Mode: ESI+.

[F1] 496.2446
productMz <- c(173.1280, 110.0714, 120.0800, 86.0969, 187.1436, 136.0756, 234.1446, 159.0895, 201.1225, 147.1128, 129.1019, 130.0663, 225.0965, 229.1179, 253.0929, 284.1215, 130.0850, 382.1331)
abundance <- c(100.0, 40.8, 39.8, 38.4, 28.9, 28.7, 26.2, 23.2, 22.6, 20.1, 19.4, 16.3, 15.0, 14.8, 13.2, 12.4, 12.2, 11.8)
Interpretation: By mass alone: 147.1128 C6H15N2O2+, 136.0756 C8H10NO+, 129.1019 C6H13N2O+, 110.0714 C5H8N3+, 86.0969 C5H12N+. Often a marker: 136.0756 (tyrosine immonium), 110.0714 (histidine immonium), 86.0969 (leucine or isoleucine immonium); isomers are possible. RT 197 s.

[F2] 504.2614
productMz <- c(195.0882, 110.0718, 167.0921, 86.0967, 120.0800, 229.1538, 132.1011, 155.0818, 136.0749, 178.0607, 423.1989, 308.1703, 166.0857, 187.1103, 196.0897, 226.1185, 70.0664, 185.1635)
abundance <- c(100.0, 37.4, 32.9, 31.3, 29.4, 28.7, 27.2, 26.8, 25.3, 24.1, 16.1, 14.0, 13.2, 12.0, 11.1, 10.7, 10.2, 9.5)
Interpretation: By mass alone: 155.0818 C7H11N2O2+, 86.0967 C5H12N+. Often a marker: 86.0967 (leucine or isoleucine immonium); isomers are possible. RT 208 s.

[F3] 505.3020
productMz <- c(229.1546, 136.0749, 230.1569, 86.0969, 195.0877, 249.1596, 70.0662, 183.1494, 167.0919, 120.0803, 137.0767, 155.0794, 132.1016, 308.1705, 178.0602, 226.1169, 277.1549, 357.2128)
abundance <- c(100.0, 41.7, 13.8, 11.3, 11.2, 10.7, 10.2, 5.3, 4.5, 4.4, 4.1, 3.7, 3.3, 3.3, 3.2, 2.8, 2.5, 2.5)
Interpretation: Tentatively CCC(C)C(NC(=O)C1CCCN1C(=O)C(NC(=O)C(N)Cc1ccc(O)cc1)C(C)CC)C(=O)O or a related isomer (C26H40N4O6, [M+H]+). RT 206 s.
Annotated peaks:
86.0969 C5H12N+
120.0803 C8H10N+
136.0749 C8H10NO+
183.1494 C10H19N2O+
195.0877 C8H11N4O2+
229.1546 C11H21N2O3+
249.1596 C14H21N2O2+

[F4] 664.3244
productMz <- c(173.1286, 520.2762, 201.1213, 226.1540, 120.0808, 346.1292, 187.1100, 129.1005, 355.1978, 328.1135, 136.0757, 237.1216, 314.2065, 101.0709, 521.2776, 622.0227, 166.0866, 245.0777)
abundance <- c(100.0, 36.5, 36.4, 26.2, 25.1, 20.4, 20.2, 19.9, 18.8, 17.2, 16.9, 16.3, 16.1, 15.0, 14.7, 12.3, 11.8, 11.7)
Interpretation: By mass alone: 173.1286 C8H17N2O2+, 166.0866 C9H12NO2+, 136.0757 C8H10NO+, 120.0808 C8H10N+, 101.0709 C4H9N2O+. Often a marker: 136.0757 (tyrosine immonium), 120.0808 (phenylalanine immonium); isomers are possible. RT 202 s.

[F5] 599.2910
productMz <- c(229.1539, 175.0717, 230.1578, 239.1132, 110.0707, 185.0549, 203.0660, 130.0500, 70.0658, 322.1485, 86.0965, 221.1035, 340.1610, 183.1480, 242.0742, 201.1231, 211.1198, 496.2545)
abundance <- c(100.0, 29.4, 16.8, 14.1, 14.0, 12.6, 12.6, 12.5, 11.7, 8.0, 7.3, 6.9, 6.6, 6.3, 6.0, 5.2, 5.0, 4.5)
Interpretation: By mass alone: 130.0500 C5H8NO3+, 110.0707 C5H8N3+, 86.0965 C5H12N+. RT 190 s.

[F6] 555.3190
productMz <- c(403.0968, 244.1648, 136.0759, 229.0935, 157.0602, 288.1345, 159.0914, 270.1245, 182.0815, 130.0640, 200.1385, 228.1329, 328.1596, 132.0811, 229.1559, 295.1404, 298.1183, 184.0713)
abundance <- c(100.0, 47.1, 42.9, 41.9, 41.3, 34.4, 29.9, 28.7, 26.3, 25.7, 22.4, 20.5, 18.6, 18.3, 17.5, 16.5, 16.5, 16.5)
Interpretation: By mass alone: 159.0914 C10H11N2+, 157.0602 C6H9N2O3+, 136.0759 C8H10NO+, 132.0811 C9H10N+. Often a marker: 159.0914 (tryptophan immonium), 136.0759 (tyrosine immonium); isomers are possible. RT 185 s.

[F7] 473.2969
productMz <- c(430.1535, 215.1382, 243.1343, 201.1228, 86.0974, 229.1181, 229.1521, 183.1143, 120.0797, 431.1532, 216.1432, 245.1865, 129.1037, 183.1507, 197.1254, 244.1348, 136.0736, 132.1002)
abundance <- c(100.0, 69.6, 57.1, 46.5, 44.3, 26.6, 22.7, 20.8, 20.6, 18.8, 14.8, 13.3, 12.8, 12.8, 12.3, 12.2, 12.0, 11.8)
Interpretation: Composition C22H41N4O7+; not identified further. This scan alone may not settle the call. RT 202 s.

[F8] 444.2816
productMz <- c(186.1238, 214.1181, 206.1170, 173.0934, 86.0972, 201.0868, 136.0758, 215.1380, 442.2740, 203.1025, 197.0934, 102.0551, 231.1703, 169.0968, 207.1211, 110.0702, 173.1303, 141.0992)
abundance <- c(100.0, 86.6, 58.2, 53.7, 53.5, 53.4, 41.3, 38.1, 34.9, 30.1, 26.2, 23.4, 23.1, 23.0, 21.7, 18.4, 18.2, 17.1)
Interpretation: Ion C20H38N5O6+, likely [M+H]+ of C20H37N5O6; structure open. RT 184 s.
Annotated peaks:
86.0972 C5H12N+
102.0551 C4H8NO2+
110.0702 C5H8N3+
136.0758 C8H10NO+
169.0968 C8H13N2O2+
186.1238 C8H16N3O2+
201.0868 C8H13N2O4+
203.1025 C8H15N2O4+
206.1170 C12H16NO2+
214.1181 C9H16N3O3+
215.1380 C10H19N2O3+
231.1703 C11H23N2O3+

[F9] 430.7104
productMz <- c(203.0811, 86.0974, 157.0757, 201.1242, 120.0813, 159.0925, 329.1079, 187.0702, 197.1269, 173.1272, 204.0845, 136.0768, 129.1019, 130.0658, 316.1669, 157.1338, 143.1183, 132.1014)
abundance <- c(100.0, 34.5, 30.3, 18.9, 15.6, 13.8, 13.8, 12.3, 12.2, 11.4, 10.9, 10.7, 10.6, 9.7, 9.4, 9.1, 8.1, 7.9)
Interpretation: By mass alone: 157.1338 C8H17N2O+, 157.0757 C10H9N2+, 143.1183 C7H15N2O+, 129.1019 C6H13N2O+, 120.0813 C8H10N+. Often a marker: 120.0813 (phenylalanine immonium); isomers are possible. RT 190 s.

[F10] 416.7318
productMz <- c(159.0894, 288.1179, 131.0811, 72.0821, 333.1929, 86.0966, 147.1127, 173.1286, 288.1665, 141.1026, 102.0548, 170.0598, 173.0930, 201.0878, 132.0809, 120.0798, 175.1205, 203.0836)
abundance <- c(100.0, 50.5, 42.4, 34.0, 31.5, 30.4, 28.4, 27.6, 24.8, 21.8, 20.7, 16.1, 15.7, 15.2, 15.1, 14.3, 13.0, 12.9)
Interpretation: By mass alone: 173.1286 C8H17N2O2+, 147.1127 C6H15N2O2+, 141.1026 C7H13N2O+, 132.0809 C9H10N+, 131.0811 C5H11N2O2+, 102.0548 C4H8NO2+, 86.0966 C5H12N+. Often a marker: 86.0966 (leucine or isoleucine immonium); isomers are possible. RT 188 s.

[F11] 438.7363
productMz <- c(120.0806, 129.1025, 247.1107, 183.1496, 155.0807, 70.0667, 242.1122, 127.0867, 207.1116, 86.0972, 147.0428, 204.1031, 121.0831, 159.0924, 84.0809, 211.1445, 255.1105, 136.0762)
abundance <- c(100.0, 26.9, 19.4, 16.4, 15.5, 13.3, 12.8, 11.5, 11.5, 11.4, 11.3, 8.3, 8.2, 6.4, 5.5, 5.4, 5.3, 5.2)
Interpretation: By mass alone: 136.0762 C8H10NO+, 129.1025 C6H13N2O+, 127.0867 C6H11N2O+, 120.0806 C8H10N+, 84.0809 C5H10N+. Often a marker: 120.0806 (phenylalanine immonium); isomers are possible. RT 194 s.

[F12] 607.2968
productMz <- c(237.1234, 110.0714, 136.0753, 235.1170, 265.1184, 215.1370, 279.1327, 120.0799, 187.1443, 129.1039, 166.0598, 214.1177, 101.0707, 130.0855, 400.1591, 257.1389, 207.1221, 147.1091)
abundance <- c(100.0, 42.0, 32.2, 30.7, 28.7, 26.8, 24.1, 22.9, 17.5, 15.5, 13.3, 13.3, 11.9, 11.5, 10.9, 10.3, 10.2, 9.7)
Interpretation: By mass alone: 136.0753 C8H10NO+, 110.0714 C5H8N3+, 101.0707 C4H9N2O+. Often a marker: 136.0753 (tyrosine immonium), 110.0714 (histidine immonium); isomers are possible. RT 197 s.

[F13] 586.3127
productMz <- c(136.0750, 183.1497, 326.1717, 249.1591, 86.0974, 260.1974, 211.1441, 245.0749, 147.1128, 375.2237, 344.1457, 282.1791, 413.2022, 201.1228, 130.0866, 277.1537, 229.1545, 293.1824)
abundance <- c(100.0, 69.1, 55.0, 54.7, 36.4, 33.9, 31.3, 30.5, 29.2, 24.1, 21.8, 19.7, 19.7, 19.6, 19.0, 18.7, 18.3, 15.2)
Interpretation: Tentative formulas, best first: C31H44N3O8+, score 0.20. By mass alone: 147.1128 C6H15N2O2+, 130.0866 C6H12NO2+. RT 207 s.

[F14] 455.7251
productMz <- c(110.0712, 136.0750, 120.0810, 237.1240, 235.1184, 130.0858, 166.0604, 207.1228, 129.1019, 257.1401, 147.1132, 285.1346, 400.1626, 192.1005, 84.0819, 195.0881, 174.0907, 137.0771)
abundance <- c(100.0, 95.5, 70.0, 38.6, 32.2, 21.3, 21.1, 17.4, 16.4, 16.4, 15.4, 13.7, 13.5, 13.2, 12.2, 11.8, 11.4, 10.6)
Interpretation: By mass alone: 166.0604 C7H8N3O2+, 147.1132 C6H15N2O2+, 129.1019 C6H13N2O+, 120.0810 C8H10N+, 110.0712 C5H8N3+. Often a marker: 120.0810 (phenylalanine immonium), 110.0712 (histidine immonium); isomers are possible. RT 196 s.

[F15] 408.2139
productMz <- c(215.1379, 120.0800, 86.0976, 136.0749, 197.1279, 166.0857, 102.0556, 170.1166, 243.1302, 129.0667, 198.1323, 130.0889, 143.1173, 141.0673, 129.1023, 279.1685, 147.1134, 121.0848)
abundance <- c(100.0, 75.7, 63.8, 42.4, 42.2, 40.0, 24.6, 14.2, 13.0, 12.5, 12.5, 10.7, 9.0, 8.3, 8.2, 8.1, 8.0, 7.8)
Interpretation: Tentatively Glu-Ile-Phe, CCC(C)C(NC(=O)C(N)CCC(=O)O)C(=O)NC(Cc1ccccc1)C(=O)O or a related isomer (C20H29N3O6, [M+H]+). Likely class: Polypeptides. RT 199 s.
Candidates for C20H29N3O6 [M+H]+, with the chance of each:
Glu-Leu-Phe, CC(C)CC(NC(=O)C(N)CCC(=O)O)C(=O)NC(Cc1ccccc1)C(=O)O, p=30%
Glu-Ile-Phe, CCC(C)C(NC(=O)C(N)CCC(=O)O)C(=O)NC(Cc1ccccc1)C(=O)O, p=28%
something else, p=42%
Annotated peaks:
102.0556 C4H8NO2+
120.0800 C8H10N+
129.0667 C5H9N2O2+
129.1023 C6H13N2O+
136.0749 C8H10NO+
143.1173 C7H15N2O+
147.1134 C6H15N2O2+
166.0857 C9H12NO2+
170.1166 C9H16NO2+
197.1279 C10H17N2O2+
215.1379 C10H19N2O3+

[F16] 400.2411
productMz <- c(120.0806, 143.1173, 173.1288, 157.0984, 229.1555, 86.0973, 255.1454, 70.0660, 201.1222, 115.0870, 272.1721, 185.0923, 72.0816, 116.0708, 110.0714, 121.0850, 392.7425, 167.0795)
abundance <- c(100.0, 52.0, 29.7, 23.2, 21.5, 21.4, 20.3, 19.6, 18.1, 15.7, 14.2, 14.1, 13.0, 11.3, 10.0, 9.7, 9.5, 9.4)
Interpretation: By mass alone: 120.0806 C8H10N+, 116.0708 C5H10NO2+, 115.0870 C5H11N2O+, 110.0714 C5H8N3+. Often a marker: 120.0806 (phenylalanine immonium); isomers are possible. RT 198 s.

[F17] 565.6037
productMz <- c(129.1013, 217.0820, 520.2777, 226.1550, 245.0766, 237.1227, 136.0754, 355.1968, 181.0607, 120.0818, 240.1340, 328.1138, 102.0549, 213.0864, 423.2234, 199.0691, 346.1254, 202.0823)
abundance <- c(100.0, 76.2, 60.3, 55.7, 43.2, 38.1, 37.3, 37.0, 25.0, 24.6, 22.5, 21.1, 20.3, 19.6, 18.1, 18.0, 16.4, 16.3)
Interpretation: By mass alone: 136.0754 C8H10NO+, 102.0549 C4H8NO2+. Often a marker: 136.0754 (tyrosine immonium); isomers are possible. RT 195 s.

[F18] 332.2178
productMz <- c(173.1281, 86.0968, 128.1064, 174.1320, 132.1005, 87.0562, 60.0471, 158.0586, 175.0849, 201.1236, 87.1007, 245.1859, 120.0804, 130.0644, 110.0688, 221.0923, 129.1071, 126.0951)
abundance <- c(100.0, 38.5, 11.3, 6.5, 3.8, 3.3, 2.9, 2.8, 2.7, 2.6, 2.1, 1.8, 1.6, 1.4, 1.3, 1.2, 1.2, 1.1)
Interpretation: Tentatively Ser-Ile-Leu, CCC(C)C(NC(=O)C(N)CO)C(=O)NC(CC(C)C)C(=O)O or a related isomer (C15H29N3O5, [M+H]+). Likely class: Carboxylic acids and derivatives. RT 185 s.
Candidates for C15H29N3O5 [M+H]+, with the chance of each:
Ser-Ile-Ile, CCC(C)C(NC(=O)C(NC(=O)C(N)CO)C(C)CC)C(=O)O, p=16%
Ser-Ile-Leu, CCC(C)C(NC(=O)C(N)CO)C(=O)NC(CC(C)C)C(=O)O, p=10%
Ser-Leu-Leu, CC(C)CC(NC(=O)C(CC(C)C)NC(=O)C(N)CO)C(=O)O, p=4%
Ser-Leu-Ile, CCC(C)C(NC(=O)C(CC(C)C)NC(=O)C(N)CO)C(=O)O, p=4%
something else, p=66%
Annotated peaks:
86.0968 C5H12N+
128.1064 C7H14NO+
173.1281 C8H17N2O2+

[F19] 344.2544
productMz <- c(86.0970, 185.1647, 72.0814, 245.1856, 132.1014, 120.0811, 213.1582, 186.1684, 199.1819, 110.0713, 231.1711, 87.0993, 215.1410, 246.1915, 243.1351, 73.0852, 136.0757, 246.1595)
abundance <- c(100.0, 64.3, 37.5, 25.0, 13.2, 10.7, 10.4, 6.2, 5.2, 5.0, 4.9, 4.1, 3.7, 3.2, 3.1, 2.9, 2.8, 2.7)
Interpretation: Tentatively Val-Leu-Ile, CCC(C)C(NC(=O)C(CC(C)C)NC(=O)C(N)C(C)C)C(=O)O or a related isomer (C17H33N3O4, [M+H]+). Likely class: Polypeptides. RT 195 s.
Candidates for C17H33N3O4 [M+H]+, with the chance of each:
Val-Ile-Ile, CCC(C)C(NC(=O)C(NC(=O)C(N)C(C)C)C(C)CC)C(=O)O, p=6%
Val-Ile-Leu, CCC(C)C(NC(=O)C(N)C(C)C)C(=O)NC(CC(C)C)C(=O)O, p=4%
Val-Leu-Ile, CCC(C)C(NC(=O)C(CC(C)C)NC(=O)C(N)C(C)C)C(=O)O, p=3%
something else, p=87%
Annotated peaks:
72.0814 C4H10N+
86.0970 C5H12N+
110.0713 C5H8N3+
120.0811 C8H10N+
132.1014 C6H14NO2+
185.1647 C10H21N2O+
231.1711 C11H23N2O3+
245.1856 C12H25N2O3+

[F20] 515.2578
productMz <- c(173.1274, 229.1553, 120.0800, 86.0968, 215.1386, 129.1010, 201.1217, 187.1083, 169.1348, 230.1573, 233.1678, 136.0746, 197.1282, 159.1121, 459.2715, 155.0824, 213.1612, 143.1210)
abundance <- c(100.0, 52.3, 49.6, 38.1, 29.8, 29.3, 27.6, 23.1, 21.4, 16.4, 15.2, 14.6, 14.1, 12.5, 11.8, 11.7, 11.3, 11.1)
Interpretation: By mass alone: 120.0800 C8H10N+, 86.0968 C5H12N+. Often a marker: 120.0800 (phenylalanine immonium), 86.0968 (leucine or isoleucine immonium); isomers are possible. RT 201 s.

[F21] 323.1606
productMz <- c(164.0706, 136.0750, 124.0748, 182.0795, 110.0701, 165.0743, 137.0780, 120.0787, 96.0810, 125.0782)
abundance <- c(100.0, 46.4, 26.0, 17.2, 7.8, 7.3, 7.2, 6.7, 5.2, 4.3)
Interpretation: Best ion formula, uncertain: C16H23N2O5+. RT 192 s.
Annotated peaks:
96.0810 C6H10N+
124.0748 C7H10NO+
136.0750 C8H10NO+
164.0706 C9H10NO2+

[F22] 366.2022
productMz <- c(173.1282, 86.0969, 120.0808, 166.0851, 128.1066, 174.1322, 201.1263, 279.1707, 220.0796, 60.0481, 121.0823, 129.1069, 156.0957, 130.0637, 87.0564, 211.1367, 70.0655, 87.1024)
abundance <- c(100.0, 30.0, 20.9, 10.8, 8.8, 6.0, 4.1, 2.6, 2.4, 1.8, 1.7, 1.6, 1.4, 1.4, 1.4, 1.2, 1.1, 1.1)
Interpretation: Tentatively Ser-Leu-Phe, CC(C)CC(NC(=O)C(N)CO)C(=O)NC(Cc1ccccc1)C(=O)O or a related isomer (C18H27N3O5, [M+H]+). Likely class: Polypeptides. RT 200 s.
Candidates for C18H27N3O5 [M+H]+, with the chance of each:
Ser-Leu-Phe, CC(C)CC(NC(=O)C(N)CO)C(=O)NC(Cc1ccccc1)C(=O)O, p=26%
Ser-Ile-Phe, CCC(C)C(NC(=O)C(N)CO)C(=O)NC(Cc1ccccc1)C(=O)O, p=7%
something else, p=67%
Annotated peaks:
86.0969 C5H12N+
120.0808 C8H10N+
128.1066 C7H14NO+
166.0851 C9H12NO2+
173.1282 C8H17N2O2+
201.1263 C14H17O+

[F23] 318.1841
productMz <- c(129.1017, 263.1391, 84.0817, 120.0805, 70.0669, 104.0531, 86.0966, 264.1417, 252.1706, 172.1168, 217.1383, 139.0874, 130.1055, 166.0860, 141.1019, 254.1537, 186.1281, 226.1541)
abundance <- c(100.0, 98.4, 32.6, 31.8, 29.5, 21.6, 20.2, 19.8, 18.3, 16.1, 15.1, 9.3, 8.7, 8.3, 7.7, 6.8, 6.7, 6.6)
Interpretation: By mass alone: 141.1019 C7H13N2O+, 120.0805 C8H10N+, 86.0966 C5H12N+. Often a marker: 120.0805 (phenylalanine immonium), 86.0966 (leucine or isoleucine immonium); isomers are possible. RT 194 s.

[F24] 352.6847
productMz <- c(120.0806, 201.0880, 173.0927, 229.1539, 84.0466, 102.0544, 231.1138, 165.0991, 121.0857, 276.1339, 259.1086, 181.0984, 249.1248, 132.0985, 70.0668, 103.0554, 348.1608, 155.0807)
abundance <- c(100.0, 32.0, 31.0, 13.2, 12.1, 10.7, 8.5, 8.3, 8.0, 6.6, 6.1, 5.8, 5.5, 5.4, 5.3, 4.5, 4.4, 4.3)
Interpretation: By mass alone: 120.0806 C8H10N+, 102.0544 C4H8NO2+. Often a marker: 120.0806 (phenylalanine immonium); isomers are possible. RT 205 s.

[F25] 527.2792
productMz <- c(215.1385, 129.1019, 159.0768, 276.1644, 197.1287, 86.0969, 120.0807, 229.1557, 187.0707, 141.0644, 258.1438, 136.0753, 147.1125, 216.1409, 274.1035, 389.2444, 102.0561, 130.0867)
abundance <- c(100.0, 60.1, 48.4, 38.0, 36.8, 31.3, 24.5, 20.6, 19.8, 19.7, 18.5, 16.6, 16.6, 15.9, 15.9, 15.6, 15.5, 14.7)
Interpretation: Tentative formulas, best first: C26H43N2O7S+, score 0.43. By mass alone: 159.0768 C6H11N2O3+, 147.1125 C6H15N2O2+, 136.0753 C8H10NO+, 130.0867 C6H12NO2+, 129.1019 C6H13N2O+, 120.0807 C8H10N+, 86.0969 C5H12N+. Often a marker: 136.0753 (tyrosine immonium), 120.0807 (phenylalanine immonium), 86.0969 (leucine or isoleucine immonium); isomers are possible. RT 204 s.

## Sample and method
Organism or sample type: Mus musculus
Acquired on: impact
Study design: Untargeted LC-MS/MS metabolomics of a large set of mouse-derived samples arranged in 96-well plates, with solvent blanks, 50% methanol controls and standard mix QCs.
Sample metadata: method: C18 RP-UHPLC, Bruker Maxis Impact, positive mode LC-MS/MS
Tags: GNPS, Metabolomics, mus musculus
Accession: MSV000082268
